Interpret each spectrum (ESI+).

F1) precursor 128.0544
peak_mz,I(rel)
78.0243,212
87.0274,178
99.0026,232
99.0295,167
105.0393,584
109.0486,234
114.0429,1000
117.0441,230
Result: Best ion formula, uncertain: C6H10NS+. This scan alone may not settle the call. Much of the strong signal is not assigned to this ion. Eluted at 1.0 min.

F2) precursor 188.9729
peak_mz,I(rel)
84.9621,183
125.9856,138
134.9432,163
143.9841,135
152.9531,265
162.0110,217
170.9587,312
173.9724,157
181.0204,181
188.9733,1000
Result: Reads as inorganic or metal-containing ion. This scan alone may not settle the call. Confidence 0.74. Eluted at 1.0 min.

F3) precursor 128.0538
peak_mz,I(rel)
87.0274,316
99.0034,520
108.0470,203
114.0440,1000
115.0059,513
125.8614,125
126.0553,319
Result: Best ion formula, uncertain: C6H10NS+. This scan alone may not settle the call. Much of the strong signal is not assigned to this ion. Eluted at 1.1 min.

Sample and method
Species: Homo sapiens
Mass spectrometer: maXis
Sample: method: C18 reverse phase, ESI positive, maXis; material: facial skin swab; clinical group: healthy; extract: ethanol-water 1:1
Dataset: Shiseido skin samples
Tags: skin, beauty products
